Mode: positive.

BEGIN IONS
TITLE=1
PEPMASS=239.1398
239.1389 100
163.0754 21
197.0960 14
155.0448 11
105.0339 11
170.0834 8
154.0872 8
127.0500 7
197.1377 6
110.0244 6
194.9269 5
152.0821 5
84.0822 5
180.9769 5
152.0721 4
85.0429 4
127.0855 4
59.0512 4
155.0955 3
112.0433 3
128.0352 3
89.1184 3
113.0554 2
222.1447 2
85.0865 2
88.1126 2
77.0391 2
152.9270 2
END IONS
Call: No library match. Formula: undetermined. Small ions: 155.0448 C6H7N2O3+, 154.0872 C8H12NO2+, 128.0352 C5H6NO3+, 127.0500 C5H7N2O2+, 110.0244 C5H4NO2+, 88.1126 C5H14N+, 77.0391 C6H5+. Retention 0.1 min.

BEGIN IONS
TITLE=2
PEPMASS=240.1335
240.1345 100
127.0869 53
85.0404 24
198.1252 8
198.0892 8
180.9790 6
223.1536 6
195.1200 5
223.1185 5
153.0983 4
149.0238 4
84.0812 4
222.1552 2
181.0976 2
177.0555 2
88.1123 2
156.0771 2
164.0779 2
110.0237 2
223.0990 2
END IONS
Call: Best ion formula, uncertain: C11H18N3O3+. Retention 0.1 min.
Peak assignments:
- 240.1345 = C11H18N3O3+ (precursor)
- 127.0869 = C6H11N2O+ loss of C5H7NO2
- 85.0404 = C3H5N2O+ loss of C8H13NO2
- 84.0812 = C5H10N+ loss of C6H8N2O3

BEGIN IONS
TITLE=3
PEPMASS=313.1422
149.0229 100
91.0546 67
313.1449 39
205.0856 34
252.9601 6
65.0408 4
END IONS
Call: Likely Benzyl butyl phthalate, CCCCOC(=O)c1ccccc1C(=O)OCc1ccccc1 or a close isomer (C19H20O4, [M+H]+). Likely class: Benzene and substituted derivatives. Retention 0.1 min.
Peak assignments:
- 313.1449 = C19H21O4+ (precursor)
- 205.0856 = C12H13O3+ loss of C7H8O
- 149.0229 = C8H5O3+ loss of C11H16O
- 91.0546 = C7H7+
Ranked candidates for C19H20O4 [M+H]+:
- 45% Benzyl butyl phthalate, CCCCOC(=O)c1ccccc1C(=O)OCc1ccccc1
- 55% none of these

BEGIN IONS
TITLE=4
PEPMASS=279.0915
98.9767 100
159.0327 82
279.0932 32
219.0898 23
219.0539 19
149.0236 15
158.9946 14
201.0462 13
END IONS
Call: Likely metal adduct ion. Retention 0.2 min.

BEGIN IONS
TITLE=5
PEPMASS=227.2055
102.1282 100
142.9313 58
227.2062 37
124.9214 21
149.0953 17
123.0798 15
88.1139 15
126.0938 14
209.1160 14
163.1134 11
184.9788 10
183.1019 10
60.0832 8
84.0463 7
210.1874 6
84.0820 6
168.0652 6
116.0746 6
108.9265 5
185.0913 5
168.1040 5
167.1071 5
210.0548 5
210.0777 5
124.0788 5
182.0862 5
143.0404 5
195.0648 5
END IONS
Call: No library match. Formula: undetermined. Retention 0.3 min.

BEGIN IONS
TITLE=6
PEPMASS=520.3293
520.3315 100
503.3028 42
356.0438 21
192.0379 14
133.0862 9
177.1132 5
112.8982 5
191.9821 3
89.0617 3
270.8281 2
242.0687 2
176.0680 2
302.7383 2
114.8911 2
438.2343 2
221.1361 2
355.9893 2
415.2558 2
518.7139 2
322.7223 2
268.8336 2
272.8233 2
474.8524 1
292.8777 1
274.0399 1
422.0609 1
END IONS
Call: Best ion formula, uncertain: C22H50NO12+. This spectrum alone may not be enough to confirm it. Retention 0.4 min.

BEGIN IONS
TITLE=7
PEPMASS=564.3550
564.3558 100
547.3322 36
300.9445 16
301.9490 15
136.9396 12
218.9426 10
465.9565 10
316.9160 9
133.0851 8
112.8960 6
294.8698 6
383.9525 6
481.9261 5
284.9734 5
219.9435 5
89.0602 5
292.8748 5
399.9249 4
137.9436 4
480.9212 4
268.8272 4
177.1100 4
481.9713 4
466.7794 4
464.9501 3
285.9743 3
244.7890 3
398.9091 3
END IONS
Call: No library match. Formula: undetermined. Mass differences fit NH3 to 547.3322. Small ions: 89.0602 C4H9O2+. Retention 0.4 min.

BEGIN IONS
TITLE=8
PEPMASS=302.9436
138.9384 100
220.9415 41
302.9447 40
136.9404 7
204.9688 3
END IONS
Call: Likely inorganic or metal-containing ion. Retention 0.4 min.

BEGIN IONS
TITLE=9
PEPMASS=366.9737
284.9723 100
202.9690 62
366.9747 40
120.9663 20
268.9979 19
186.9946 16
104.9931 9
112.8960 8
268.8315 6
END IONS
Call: Likely inorganic or metal-containing ion. Retention 0.4 min.

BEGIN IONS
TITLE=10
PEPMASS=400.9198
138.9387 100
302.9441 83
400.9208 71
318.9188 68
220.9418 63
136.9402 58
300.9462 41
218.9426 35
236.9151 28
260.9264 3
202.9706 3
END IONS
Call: Likely inorganic or metal-containing ion. Retention 0.4 min.

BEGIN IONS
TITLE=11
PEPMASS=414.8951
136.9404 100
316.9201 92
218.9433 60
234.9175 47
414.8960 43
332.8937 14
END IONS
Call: Likely inorganic or metal-containing ion. Retention 0.4 min.

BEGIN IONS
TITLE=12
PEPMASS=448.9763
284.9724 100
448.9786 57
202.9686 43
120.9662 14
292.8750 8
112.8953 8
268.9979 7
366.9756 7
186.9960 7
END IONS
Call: Likely inorganic or metal-containing ion. Retention 0.4 min.

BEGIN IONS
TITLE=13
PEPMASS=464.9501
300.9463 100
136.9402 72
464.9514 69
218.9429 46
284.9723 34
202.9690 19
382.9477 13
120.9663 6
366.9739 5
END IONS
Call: Likely inorganic or metal-containing ion. Retention 0.4 min.

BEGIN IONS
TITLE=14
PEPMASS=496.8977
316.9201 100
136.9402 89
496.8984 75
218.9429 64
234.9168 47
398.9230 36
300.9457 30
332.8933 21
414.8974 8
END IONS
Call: Likely inorganic or metal-containing ion. Retention 0.4 min.

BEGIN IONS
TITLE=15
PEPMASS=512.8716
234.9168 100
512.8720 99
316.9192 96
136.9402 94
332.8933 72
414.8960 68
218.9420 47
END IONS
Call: Likely inorganic or metal-containing ion. Retention 0.4 min.

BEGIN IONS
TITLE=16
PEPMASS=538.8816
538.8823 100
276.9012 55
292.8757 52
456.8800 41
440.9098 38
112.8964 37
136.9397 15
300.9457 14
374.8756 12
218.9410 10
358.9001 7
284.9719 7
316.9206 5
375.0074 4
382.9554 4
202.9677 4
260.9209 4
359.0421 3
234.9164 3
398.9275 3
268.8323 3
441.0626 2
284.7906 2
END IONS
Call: Likely inorganic or metal-containing ion. Retention 0.4 min.

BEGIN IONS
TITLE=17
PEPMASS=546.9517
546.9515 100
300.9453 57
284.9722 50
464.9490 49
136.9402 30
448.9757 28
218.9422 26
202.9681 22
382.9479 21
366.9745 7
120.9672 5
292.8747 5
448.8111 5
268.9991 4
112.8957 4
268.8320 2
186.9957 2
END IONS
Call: Likely inorganic or metal-containing ion. Retention 0.4 min.

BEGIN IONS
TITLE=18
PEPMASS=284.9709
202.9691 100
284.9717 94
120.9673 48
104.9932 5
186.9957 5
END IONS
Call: Likely inorganic or metal-containing ion. Retention 0.4 min.

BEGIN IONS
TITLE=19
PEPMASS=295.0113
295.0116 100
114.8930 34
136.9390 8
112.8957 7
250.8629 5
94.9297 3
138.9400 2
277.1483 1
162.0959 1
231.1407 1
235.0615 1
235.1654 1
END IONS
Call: Likely inorganic or metal-containing ion. Retention 0.4 min.

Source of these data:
Source: Rattus norvegicus
Study design: Plasma metabolomics of rats selected for high or low response to training (HRT, LRT) or high or low intrinsic running capacity (HCR, LCR). Aged rats were trained or left untrained, and young, mature and old animals were compared.
Treatment: untrained control
Time: 106 week of age
Strain: low responder to training (LRT)
Sex: Female
Method: RP LC-QTOF
Material: plasma
Title: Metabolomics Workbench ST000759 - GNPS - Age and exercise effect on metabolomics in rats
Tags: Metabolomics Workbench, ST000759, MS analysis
